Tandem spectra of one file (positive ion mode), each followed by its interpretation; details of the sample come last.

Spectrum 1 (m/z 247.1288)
56.050:455[C3H6N+ loss of C7H13NO5] 70.065:138[C4H8N+ loss of C6H11NO5] 72.081:144[C4H10N+ loss of C6H9NO5] 86.096:715[C5H12N+ loss of C5H7NO5] 88.039:340[C3H6NO2+ loss of C7H13NO3] 104.053:999 116.071:882[C5H10NO2+ loss of C5H9NO3] 132.102:476[C6H14NO2+ loss of C4H5NO3] 141.102:261[C7H13N2O+ loss of C3H6O4] 166.086:232[C9H12NO2+ loss of CH7NO3] 187.108:150[C8H15N2O3+ loss of C2H4O2] 201.124:667[C9H17N2O3+ loss of CH2O2] 212.092:232[C10H14NO4+ loss of H2O + NH3] 247.129:117[C10H19N2O5+ precursor]
The ion is C10H19N2O5+. Class: Carboxylic acids and derivatives. Retention time: 0.6 min.

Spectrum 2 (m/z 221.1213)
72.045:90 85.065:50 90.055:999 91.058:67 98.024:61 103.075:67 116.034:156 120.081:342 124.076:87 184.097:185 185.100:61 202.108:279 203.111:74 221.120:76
[M+H]+ of C9H17NO5, probably pantothenic acid, CC(C)(CO)C(O)C(=O)NCCC(=O)O. What was isolated is the M+1 isotope of that ion. Retention time: 0.6 min.

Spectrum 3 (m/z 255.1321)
70.065:88[C4H8N+ loss of C6H12NNaO4] 86.096:138[C5H12N+ loss of C5H8NNaO4] 87.044:122[C4H7O2+ loss of C6H13N2NaO2] 89.060:112[C4H9O2+ loss of C6H11N2NaO2] 115.039:155[C5H7O3+ loss of C5H13N2NaO] 127.039:101[C6H7O3+ loss of C4H13N2NaO] 133.086:86[C6H13O3+ loss of C4H7N2NaO] 142.047:266[C4H9NNaO3+ loss of C6H11NO] 211.105:214[C8H16N2NaO3+ loss of C2H4O] 219.112:131 237.123:179 237.160:97 238.107:117 255.132:999[C10H20N2NaO4+ precursor]
Likely formula C10H20N2O4 ([M+Na]+, ion C10H20N2NaO4+). Class: Carboxylic acids and derivatives. This scan alone may not settle the call. Retention time: 0.6 min.

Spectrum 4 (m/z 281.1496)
72.081:496[C4H10N+] 116.071:55[C5H10NO2+ loss of C9H11NO2] 120.081:81[C8H10N+ loss of C6H11NO4] 136.076:999[C8H10NO+ loss of C6H11NO3] 137.079:114 169.058:41 182.081:78[C9H12NO3+ loss of C5H9NO] 281.149:138[C14H21N2O4+ precursor]
Tentatively Val-Tyr, CC(C)C(N)C(=O)NC(Cc1ccc(O)cc1)C(=O)O or a related isomer (C14H20N2O4, [M+H]+). Class: Carboxylic acids and derivatives. Retention time: 0.6 min.
Structure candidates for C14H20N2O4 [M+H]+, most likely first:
- Val-Tyr, CC(C)C(N)C(=O)NC(Cc1ccc(O)cc1)C(=O)O, p=0.22
- Tyrosyl-Valine, CC(C)C(NC(=O)C(N)Cc1ccc(O)cc1)C(=O)O, p=0.05
- other, p=0.73

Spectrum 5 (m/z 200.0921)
86.096:185[C5H12N+ loss of C4H2O4] 94.065:86[C6H8N+ loss of C3H6O4] 126.092:166[C7H12NO+ loss of C2H2O3] 128.951:280 131.974:184 146.961:100 154.086:999[C8H12NO2+ loss of CH2O2] 155.070:128[C8H11O3+ loss of CH3NO] 155.089:103 156.102:245[C8H14NO2+ loss of CO2] 158.961:130 159.969:115 182.081:163[C9H12NO3+ loss of H2O] 200.092:268[C9H14NO4+ precursor]
Tentative composition C9H14NO4+. Class: Carboxylic acids and derivatives. Retention time: 0.6 min.

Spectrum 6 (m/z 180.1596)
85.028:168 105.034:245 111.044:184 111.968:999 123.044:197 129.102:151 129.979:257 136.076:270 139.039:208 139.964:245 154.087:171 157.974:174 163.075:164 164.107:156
Reads as inorganic or metal-containing ion. This scan alone may not settle the call. Retention time: 0.6 min.

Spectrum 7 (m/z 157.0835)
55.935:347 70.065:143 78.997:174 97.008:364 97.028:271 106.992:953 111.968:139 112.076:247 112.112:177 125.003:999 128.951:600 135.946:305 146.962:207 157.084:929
By mass alone: 112.076 C6H10NO+, 97.028 C5H5O2+. No formula scored well. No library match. Retention time: 0.7 min.

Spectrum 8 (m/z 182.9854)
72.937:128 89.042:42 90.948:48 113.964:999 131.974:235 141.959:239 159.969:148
Reads as inorganic or metal-containing ion. Retention time: 0.7 min.

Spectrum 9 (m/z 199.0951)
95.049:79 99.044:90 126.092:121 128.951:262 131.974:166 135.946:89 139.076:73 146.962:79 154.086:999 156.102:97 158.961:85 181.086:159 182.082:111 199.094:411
By mass alone: 154.086 C8H12NO2+, 139.076 C8H11O2+, 126.092 C7H12NO+, 99.044 C5H7O2+, 95.049 C6H7O+. No formula scored well. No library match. Retention time: 0.7 min.

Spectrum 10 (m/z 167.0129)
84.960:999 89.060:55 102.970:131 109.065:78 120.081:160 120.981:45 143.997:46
Probably not a sample metabolite as such: calcium adduct ion, CaC5H7N2O2+. Retention time: 0.7 min.

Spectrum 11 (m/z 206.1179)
84.960:50 107.073:24[C7H9N+•] 108.044:148[C6H6NO+ loss of C6H10O] 111.080:30[C7H11O+ loss of C5H5NO] 121.065:25[C8H9O+ loss of C4H7NO] 134.060:29[C8H8NO+ loss of C4H8O] 136.076:26[C8H10NO+ loss of C4H6O] 150.091:76[C9H12NO+ loss of C3H4O] 160.039:25 162.091:40[C10H12NO+ loss of C2H4O] 178.050:24 184.970:28 188.071:25 206.118:999[C12H16NO2+ precursor]
Tentative composition C12H16NO2+. Retention time: 0.7 min.

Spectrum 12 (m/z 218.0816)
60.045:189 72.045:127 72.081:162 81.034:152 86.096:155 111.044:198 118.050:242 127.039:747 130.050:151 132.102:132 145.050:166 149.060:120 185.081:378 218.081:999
By mass alone: 111.044 C6H7O2+, 81.034 C5H5O+, 72.045 C3H6NO+, 60.045 C2H6NO+. No formula scored well. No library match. Retention time: 0.7 min.

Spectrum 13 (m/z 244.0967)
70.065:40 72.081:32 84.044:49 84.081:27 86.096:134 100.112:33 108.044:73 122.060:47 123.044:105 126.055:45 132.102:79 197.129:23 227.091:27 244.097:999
Likely formula C14H13NO3 ([M+H]+, ion C14H14NO3+). Retention time: 0.7 min.

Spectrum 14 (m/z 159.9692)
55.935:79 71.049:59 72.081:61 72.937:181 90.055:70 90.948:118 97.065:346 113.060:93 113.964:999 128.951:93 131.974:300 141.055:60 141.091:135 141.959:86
Reads as inorganic or metal-containing ion. Retention time: 0.7 min.

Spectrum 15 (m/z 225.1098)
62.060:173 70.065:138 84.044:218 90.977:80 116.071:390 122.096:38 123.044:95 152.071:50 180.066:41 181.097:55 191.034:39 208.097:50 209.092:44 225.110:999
By mass alone: 152.071 C8H10NO2+, 122.096 C8H12N+, 116.071 C5H10NO2+, 70.065 C4H8N+, 62.060 C2H8NO+. Commonly read as 70.065 (proline immonium), though other structures fit. No formula scored well. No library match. Retention time: 0.7 min.

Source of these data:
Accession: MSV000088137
